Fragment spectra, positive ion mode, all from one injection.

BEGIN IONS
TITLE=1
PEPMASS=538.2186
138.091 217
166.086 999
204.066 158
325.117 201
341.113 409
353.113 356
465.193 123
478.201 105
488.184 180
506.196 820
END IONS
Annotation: C28H32N3O8+; most likely C28H31N3O8 as [M+H]+. No structure assigned. Confidence 0.82. RT = 294 s.
Peak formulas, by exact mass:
  138.091 C8H12NO+
  166.086 C9H12NO2+
  204.066 C11H10NO3+
  341.113 C18H17N2O5+
  353.113 C19H17N2O5+

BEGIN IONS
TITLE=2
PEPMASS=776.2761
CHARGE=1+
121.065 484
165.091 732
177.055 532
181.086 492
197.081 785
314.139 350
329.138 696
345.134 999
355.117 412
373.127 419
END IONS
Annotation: C37H46NO17+; most likely C37H45NO17 as [M+H]+. No structure assigned. A better scan would help confirm this. Confidence 0.72. RT = 292 s.
Peak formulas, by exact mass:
  121.065 C8H9O+
  165.091 C10H13O2+
  177.055 C10H9O3+
  181.086 C10H13O3+
  197.081 C10H13O4+
  314.139 C18H20NO4+
  329.138 C19H21O5+
  345.134 C19H21O6+

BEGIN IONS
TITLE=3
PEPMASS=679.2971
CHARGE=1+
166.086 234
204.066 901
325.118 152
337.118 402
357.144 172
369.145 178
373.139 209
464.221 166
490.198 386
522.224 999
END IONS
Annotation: [M+H]+ of C35H42N4O10; best candidate, uncertain: Hv-NCC-1, COC(=O)C1C(=O)c2c([nH]c(Cc3[nH]c(C=O)c(C)c3CCO)c2C)C1c1[nH]c(CC2NC(=O)C(C(O)CO)=C2C)c(C)c1CCC(=O)O. Class: Tetrapyrroles and derivatives. Confidence 0.63. RT = 302 s.
Possible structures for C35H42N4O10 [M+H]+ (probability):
  63% Hv-NCC-1, COC(=O)C1C(=O)c2c([nH]c(Cc3[nH]c(C=O)c(C)c3CCO)c2C)C1c1[nH]c(CC2NC(=O)C(C(O)CO)=C2C)c(C)c1CCC(=O)O
  37% not listed
Peak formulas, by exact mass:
  166.086 C9H12NO2+
  204.066 C11H10NO3+
  325.118 C18H17N2O4+
  337.118 C19H17N2O4+
  357.144 C19H21N2O5+
  369.145 C20H21N2O5+
  373.139 C19H21N2O6+
  490.198 C27H28N3O6+
  522.224 C28H32N3O7+

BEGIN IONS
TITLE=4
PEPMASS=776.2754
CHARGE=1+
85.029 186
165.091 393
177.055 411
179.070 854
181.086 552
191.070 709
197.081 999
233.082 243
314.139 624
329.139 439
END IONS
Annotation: C37H46NO17+; most likely C37H45NO17 as [M+H]+. No structure assigned. Confidence 0.77. RT = 296 s.
Peak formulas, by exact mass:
  85.029 C4H5O2+
  165.091 C10H13O2+
  177.055 C10H9O3+
  179.070 C10H11O3+
  181.086 C10H13O3+
  191.070 C11H11O3+
  197.081 C10H13O4+
  233.082 C13H13O4+
  314.139 C18H20NO4+
  329.139 C19H21O5+

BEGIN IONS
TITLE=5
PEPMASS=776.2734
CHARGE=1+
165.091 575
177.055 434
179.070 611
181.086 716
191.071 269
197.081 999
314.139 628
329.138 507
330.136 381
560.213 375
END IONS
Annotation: C37H46NO17+; most likely C37H45NO17 as [M+H]+. No structure assigned. Confidence 0.76. RT = 298 s.
Peak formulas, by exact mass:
  165.091 C10H13O2+
  177.055 C10H9O3+
  179.070 C10H11O3+
  181.086 C10H13O3+
  191.071 C11H11O3+
  197.081 C10H13O4+
  314.139 C18H20NO4+
  329.138 C19H21O5+
  560.213 C28H34NO11+

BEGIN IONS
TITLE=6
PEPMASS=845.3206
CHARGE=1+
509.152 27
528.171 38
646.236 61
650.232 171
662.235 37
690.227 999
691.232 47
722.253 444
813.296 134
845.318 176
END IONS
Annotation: C41H50N4NaO14+; most likely C41H50N4O14 as [M+Na]+. No structure assigned. Class: Tetrapyrroles and derivatives. This ion alone may not settle the call. Confidence 0.88. RT = 303 s.
Peak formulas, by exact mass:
  650.232 C31H37N3NaO11+
  690.227 C33H37N3NaO12+
  722.253 C34H41N3NaO13+
  813.296 C40H46N4NaO13+
  845.318 C41H50N4NaO14+ (precursor)

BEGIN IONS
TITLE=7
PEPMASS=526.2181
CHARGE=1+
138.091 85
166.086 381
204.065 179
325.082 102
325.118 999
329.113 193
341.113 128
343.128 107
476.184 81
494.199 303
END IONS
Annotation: C27H32N3O8+; most likely C27H31N3O8 as [M+H]+. No structure assigned. Class: Tetrapyrroles and derivatives. Confidence 0.85. RT = 294 s.
Peak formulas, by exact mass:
  138.091 C8H12NO+
  166.086 C9H12NO2+
  204.065 C11H10NO3+
  325.082 C17H13N2O5+
  325.118 C18H17N2O4+
  329.113 C17H17N2O5+
  341.113 C18H17N2O5+

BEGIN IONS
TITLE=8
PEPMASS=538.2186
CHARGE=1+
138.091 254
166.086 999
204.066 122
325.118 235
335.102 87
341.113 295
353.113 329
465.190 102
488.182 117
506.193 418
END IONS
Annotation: C28H32N3O8+; most likely C28H31N3O8 as [M+H]+. No structure assigned. Confidence 0.82. RT = 291 s.
Peak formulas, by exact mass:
  138.091 C8H12NO+
  166.086 C9H12NO2+
  204.066 C11H10NO3+
  325.118 C18H17N2O4+
  335.102 C19H15N2O4+
  341.113 C18H17N2O5+
  353.113 C19H17N2O5+
  488.182 C27H26N3O6+
  506.193 C27H28N3O7+

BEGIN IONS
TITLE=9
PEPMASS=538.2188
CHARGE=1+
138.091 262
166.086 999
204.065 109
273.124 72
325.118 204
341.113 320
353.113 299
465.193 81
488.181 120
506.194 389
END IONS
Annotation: C28H32N3O8+; most likely C28H31N3O8 as [M+H]+. No structure assigned. Confidence 0.82. RT = 297 s.
Peak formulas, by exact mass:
  138.091 C8H12NO+
  166.086 C9H12NO2+
  204.065 C11H10NO3+
  273.124 C15H17N2O3+
  325.118 C18H17N2O4+
  341.113 C18H17N2O5+
  353.113 C19H17N2O5+
  488.181 C27H26N3O6+
  506.194 C27H28N3O7+

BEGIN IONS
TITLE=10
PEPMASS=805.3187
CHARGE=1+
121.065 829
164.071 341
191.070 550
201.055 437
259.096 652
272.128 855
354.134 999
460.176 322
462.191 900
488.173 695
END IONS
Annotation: Small ions: 121.065 C8H9O+. Formula: undetermined. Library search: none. RT = 300 s

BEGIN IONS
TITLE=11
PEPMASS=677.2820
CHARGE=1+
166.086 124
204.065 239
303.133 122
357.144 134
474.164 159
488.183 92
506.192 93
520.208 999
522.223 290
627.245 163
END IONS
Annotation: C35H41N4O10+; most likely C35H40N4O10 as [M+H]+. No structure assigned. Class: Tetrapyrroles and derivatives. Confidence 0.87. RT = 293 s.
Possible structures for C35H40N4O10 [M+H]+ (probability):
  11% Ep-PxB-3, COC(=O)C1C(=O)c2c([nH]c(Cc3[nH]c(C=O)c(C)c3CCO)c2C)C1c1[nH]c(C=C2NC(=O)C(C(O)CO)=C2C)c(C)c1CCC(=O)O (in silico)
  89% not listed
Peak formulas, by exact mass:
  166.086 C9H12NO2+
  204.065 C11H10NO3+
  357.144 C19H21N2O5+
  474.164 C23H26N2O9+•
  488.183 C27H26N3O6+
  506.192 C27H28N3O7+
  520.208 C28H30N3O7+
  522.223 C28H32N3O7+
  627.245 C34H35N4O8+

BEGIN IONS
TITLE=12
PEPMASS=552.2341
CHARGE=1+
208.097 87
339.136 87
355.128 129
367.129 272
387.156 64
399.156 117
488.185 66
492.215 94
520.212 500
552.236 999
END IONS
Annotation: C29H34N3O8+; most likely C29H33N3O8 as [M+H]+. No structure assigned. Class: Tetrapyrroles and derivatives. Confidence 0.87. RT = 296 s.
Peak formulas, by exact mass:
  208.097 C11H14NO3+
  355.128 C16H21NO8+•
  367.129 C20H19N2O5+
  387.156 C20H23N2O6+
  399.156 C21H23N2O6+
  552.236 C29H34N3O8+ (precursor)

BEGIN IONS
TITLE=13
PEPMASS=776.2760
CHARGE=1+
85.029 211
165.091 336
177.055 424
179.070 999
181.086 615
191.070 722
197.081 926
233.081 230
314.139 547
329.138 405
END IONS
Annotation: C37H46NO17+; most likely C37H45NO17 as [M+H]+. No structure assigned. Confidence 0.78. RT = 294 s.
Peak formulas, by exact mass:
  85.029 C4H5O2+
  165.091 C10H13O2+
  177.055 C10H9O3+
  179.070 C10H11O3+
  181.086 C10H13O3+
  191.070 C11H11O3+
  197.081 C10H13O4+
  233.081 C13H13O4+
  314.139 C18H20NO4+
  329.138 C19H21O5+

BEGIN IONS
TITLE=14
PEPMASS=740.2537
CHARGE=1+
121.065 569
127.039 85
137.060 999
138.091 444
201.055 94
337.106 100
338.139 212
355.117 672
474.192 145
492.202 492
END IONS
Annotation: Tentative composition C37H42NO15+. This ion alone may not settle the call. Confidence 0.60. RT = 290 s.
Peak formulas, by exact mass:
  121.065 C8H9O+
  127.039 C6H7O3+
  137.060 C8H9O2+
  138.091 C8H12NO+
  201.055 C12H9O3+
  338.139 C20H20NO4+
  355.117 C20H19O6+
  474.192 C28H28NO6+
  492.202 C28H30NO7+

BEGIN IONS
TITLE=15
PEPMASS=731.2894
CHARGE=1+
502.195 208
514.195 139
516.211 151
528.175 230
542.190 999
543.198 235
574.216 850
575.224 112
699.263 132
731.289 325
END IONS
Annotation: Tentative composition C37H47O15+. A better scan would help confirm this. Much of the strong signal is not assigned to this ion. RT = 295 s

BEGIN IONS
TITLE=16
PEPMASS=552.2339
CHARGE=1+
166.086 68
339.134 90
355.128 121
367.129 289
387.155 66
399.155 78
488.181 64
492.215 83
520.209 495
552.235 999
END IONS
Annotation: C29H34N3O8+; most likely C29H33N3O8 as [M+H]+. No structure assigned. Class: Tetrapyrroles and derivatives. Confidence 0.89. RT = 295 s.
Peak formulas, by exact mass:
  166.086 C9H12NO2+
  339.134 C19H19N2O4+
  355.128 C19H19N2O5+
  367.129 C20H19N2O5+
  387.155 C20H23N2O6+
  399.155 C21H23N2O6+
  488.181 C27H26N3O6+
  520.209 C28H30N3O7+
  552.235 C29H34N3O8+ (precursor)

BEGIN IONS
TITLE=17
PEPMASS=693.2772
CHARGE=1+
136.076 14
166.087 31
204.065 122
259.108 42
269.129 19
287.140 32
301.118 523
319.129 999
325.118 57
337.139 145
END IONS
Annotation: Tentative composition C35H41N4O11+. Class: Tetrapyrroles and derivatives. Confidence 0.74. RT = 291 s.
Peak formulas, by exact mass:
  204.065 C11H10NO3+
  259.108 C14H15N2O3+
  301.118 C16H17N2O4+
  319.129 C16H19N2O5+
  325.118 C18H17N2O4+
  337.139 C16H21N2O6+

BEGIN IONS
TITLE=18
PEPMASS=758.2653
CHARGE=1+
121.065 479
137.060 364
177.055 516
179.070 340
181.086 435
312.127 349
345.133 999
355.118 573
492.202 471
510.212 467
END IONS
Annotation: C37H44NO16+; most likely C37H43NO16 as [M+H]+. No structure assigned. Confidence 0.75. RT = 292 s.
Peak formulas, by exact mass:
  121.065 C8H9O+
  137.060 C8H9O2+
  177.055 C10H9O3+
  179.070 C10H11O3+
  181.086 C10H13O3+
  345.133 C19H21O6+
  355.118 C20H19O6+
  492.202 C28H30NO7+
  510.212 C28H32NO8+

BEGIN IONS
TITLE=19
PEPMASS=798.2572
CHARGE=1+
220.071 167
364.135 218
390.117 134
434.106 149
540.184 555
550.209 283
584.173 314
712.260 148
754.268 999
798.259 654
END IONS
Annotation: C37H45NNaO17+; most likely C37H45NO17 as [M+Na]+. No structure assigned. Confidence 0.82. RT = 293 s.
Peak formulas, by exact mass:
  220.071 C10H13NaO4+•
  390.117 C17H21NNaO8+
  434.106 C18H21NNaO10+
  540.184 C26H31NNaO10+
  550.209 C30H32NO9+
  584.173 C27H31NNaO12+
  754.268 C36H45NNaO15+
  798.259 C37H45NNaO17+ (precursor)

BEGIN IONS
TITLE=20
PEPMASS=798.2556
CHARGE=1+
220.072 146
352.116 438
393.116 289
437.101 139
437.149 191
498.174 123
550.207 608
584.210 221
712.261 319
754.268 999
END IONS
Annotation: C37H45NNaO17+; most likely C37H45NO17 as [M+Na]+. No structure assigned. A better scan would help confirm this. Confidence 0.83. RT = 297 s.
Peak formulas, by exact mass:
  220.072 C12H12O4+•
  352.116 C18H19NNaO5+
  393.116 C17H22NaO9+
  437.101 C25H18NaO6+
  437.149 C24H23NO7+•
  498.174 C24H29NNaO9+
  584.210 C28H35NNaO11+
  754.268 C36H45NNaO15+

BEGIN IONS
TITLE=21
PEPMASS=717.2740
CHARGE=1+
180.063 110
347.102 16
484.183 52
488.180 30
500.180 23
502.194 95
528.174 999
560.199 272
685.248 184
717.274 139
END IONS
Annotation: C35H42N4NaO11+; most likely C35H42N4O11 as [M+Na]+. No structure assigned. Class: Tetrapyrroles and derivatives. This ion alone may not settle the call. Confidence 0.90. RT = 291 s.
Peak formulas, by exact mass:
  180.063 C7H11NNaO3+
  484.183 C22H30NO11+
  502.194 C26H29N3NaO6+
  528.174 C27H27N3NaO7+
  685.248 C34H38N4NaO10+
  717.274 C35H42N4NaO11+ (precursor)

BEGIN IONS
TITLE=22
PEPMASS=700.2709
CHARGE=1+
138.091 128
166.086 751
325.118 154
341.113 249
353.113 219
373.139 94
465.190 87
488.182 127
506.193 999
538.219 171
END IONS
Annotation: Tentative composition C34H42N3O13+. Confidence 0.73. RT = 302 s.
Peak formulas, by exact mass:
  138.091 C8H12NO+
  166.086 C9H12NO2+
  325.118 C18H17N2O4+
  341.113 C18H17N2O5+
  353.113 C19H17N2O5+
  373.139 C19H21N2O6+
  488.182 C27H26N3O6+
  506.193 C27H28N3O7+
  538.219 C28H32N3O8+

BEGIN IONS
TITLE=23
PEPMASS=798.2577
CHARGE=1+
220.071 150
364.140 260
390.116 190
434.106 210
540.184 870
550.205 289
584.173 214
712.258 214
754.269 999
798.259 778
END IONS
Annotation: C37H45NNaO17+; most likely C37H45NO17 as [M+Na]+. No structure assigned. Confidence 0.83. RT = 292 s.
Peak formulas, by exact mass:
  220.071 C10H13NaO4+•
  364.140 C18H22NO7+
  390.116 C17H21NNaO8+
  434.106 C18H21NNaO10+
  540.184 C26H31NNaO10+
  550.205 C28H33NNaO9+
  584.173 C24H33NaO15+•
  712.258 C34H43NNaO14+
  754.269 C36H45NNaO15+
  798.259 C37H45NNaO17+ (precursor)

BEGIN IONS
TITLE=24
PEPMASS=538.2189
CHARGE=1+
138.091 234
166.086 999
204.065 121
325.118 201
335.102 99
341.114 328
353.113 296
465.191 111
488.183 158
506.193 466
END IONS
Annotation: C28H32N3O8+; most likely C28H31N3O8 as [M+H]+. No structure assigned. Confidence 0.82. RT = 298 s.
Peak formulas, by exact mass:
  138.091 C8H12NO+
  166.086 C9H12NO2+
  204.065 C11H10NO3+
  325.118 C18H17N2O4+
  341.114 C18H17N2O5+
  353.113 C19H17N2O5+
  465.191 C27H29O7+
  488.183 C27H26N3O6+
  506.193 C27H28N3O7+

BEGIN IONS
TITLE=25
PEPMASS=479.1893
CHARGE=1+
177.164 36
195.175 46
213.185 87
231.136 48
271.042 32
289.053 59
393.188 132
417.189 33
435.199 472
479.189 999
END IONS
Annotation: C22H32NaO10+; most likely C22H32O10 as [M+Na]+. No structure assigned. A better scan would help confirm this. Confidence 0.92. RT = 300 s.
Possible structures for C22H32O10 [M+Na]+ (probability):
  14% CC1=CC(=O)CC(C)(C)C1C=CC(C)OC1OC(COC(=O)CC(=O)O)C(O)C(O)C1O (in silico)
  86% not listed
Peak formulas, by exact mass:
  177.164 C13H21+
  195.175 C13H23O+
  213.185 C13H25O2+
  231.136 C13H20NaO2+
  289.053 C9H14NaO9+
  393.188 C19H30NaO7+
  417.189 C21H30NaO7+
  435.199 C21H32NaO8+
  479.189 C22H32NaO10+ (precursor)

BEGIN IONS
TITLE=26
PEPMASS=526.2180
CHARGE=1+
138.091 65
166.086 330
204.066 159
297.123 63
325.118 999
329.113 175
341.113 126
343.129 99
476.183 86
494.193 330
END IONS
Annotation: C27H32N3O8+; most likely C27H31N3O8 as [M+H]+. No structure assigned. Class: Tetrapyrroles and derivatives. Confidence 0.86. RT = 293 s.
Peak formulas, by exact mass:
  138.091 C8H12NO+
  166.086 C9H12NO2+
  204.066 C11H10NO3+
  297.123 C17H17N2O3+
  325.118 C18H17N2O4+
  329.113 C17H17N2O5+
  341.113 C18H17N2O5+
  343.129 C18H19N2O5+
  476.183 C26H26N3O6+
  494.193 C26H28N3O7+

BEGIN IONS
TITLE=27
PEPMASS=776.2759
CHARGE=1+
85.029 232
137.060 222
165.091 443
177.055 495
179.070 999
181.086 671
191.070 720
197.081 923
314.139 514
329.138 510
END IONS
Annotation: C37H46NO17+; most likely C37H45NO17 as [M+H]+. No structure assigned. Confidence 0.78. RT = 293 s.
Peak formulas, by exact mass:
  85.029 C4H5O2+
  137.060 C8H9O2+
  165.091 C10H13O2+
  177.055 C10H9O3+
  179.070 C10H11O3+
  181.086 C10H13O3+
  191.070 C11H11O3+
  197.081 C10H13O4+
  314.139 C18H20NO4+
  329.138 C19H21O5+

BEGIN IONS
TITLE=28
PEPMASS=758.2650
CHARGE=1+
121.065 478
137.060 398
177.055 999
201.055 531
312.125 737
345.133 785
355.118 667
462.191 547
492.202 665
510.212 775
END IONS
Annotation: C37H44NO16+; most likely C37H43NO16 as [M+H]+. No structure assigned. Confidence 0.82. RT = 291 s.
Peak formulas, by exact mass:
  121.065 C8H9O+
  137.060 C8H9O2+
  177.055 C10H9O3+
  201.055 C12H9O3+
  345.133 C19H21O6+
  355.118 C20H19O6+
  462.191 C27H28NO6+
  492.202 C28H30NO7+
  510.212 C28H32NO8+

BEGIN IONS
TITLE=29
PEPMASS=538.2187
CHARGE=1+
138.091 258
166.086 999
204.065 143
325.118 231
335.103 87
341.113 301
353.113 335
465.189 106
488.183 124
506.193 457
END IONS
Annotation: C28H32N3O8+; most likely C28H31N3O8 as [M+H]+. No structure assigned. Confidence 0.82. RT = 292 s.
Peak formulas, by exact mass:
  138.091 C8H12NO+
  166.086 C9H12NO2+
  204.065 C11H10NO3+
  325.118 C18H17N2O4+
  335.103 C19H15N2O4+
  341.113 C18H17N2O5+
  353.113 C19H17N2O5+
  465.189 C25H27N3O6+•
  488.183 C27H26N3O6+
  506.193 C27H28N3O7+

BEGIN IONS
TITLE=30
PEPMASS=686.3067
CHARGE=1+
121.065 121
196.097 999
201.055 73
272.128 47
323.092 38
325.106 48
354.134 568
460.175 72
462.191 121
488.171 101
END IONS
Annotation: Small ions: 121.065 C8H9O+. Formula candidates: C38H44N3O9+ (score 0.12, explains 100%). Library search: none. RT = 294 s

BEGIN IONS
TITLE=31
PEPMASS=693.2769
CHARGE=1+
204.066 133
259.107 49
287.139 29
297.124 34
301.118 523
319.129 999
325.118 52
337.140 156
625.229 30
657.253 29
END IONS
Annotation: C35H41N4O11+; most likely C35H40N4O11 as [M+H]+. No structure assigned. Class: Tetrapyrroles and derivatives. Confidence 0.74. RT = 294 s.
Possible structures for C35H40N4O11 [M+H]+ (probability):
  11% COC(=O)C1C(=O)c2c([nH]c(Cc3[nH]c(C=O)c(C)c3CCO)c2C)C1c1[nH]c(C=C2NC(=O)C(C(O)CO)=C2CO)c(C)c1CCC(=O)O (in silico)
  89% not listed
Peak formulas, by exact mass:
  204.066 C11H10NO3+
  301.118 C16H17N2O4+
  319.129 C16H19N2O5+
  325.118 C18H17N2O4+
  337.140 C16H21N2O6+

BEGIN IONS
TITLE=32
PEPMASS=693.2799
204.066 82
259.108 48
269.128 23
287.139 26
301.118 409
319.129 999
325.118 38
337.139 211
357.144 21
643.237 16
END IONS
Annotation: Tentative composition C35H41N4O11+. Class: Tetrapyrroles and derivatives. Confidence 0.74. RT = 290 s.
Peak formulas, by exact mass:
  204.066 C11H10NO3+
  259.108 C14H15N2O3+
  301.118 C16H17N2O4+
  319.129 C16H19N2O5+
  337.139 C16H21N2O6+

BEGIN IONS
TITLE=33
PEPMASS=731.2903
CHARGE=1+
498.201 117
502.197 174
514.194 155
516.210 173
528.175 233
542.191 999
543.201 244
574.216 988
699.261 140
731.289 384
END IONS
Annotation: Composition C37H47O15+; not identified further. A better scan would help confirm this. Much of the strong signal is not assigned to this ion. RT = 296 s

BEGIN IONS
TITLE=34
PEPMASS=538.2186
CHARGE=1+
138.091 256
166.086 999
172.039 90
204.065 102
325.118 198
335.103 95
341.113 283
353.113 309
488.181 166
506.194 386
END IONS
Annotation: C28H32N3O8+; most likely C28H31N3O8 as [M+H]+. No structure assigned. Confidence 0.82. RT = 299 s.
Peak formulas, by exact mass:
  138.091 C8H12NO+
  166.086 C9H12NO2+
  172.039 C10H6NO2+
  204.065 C11H10NO3+
  325.118 C18H17N2O4+
  335.103 C19H15N2O4+
  341.113 C18H17N2O5+
  353.113 C19H17N2O5+
  488.181 C27H26N3O6+
  506.194 C27H28N3O7+

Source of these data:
Organism listed for the study: Viridiplantae
Mass spectrometer: Orbitrap Fusion
Run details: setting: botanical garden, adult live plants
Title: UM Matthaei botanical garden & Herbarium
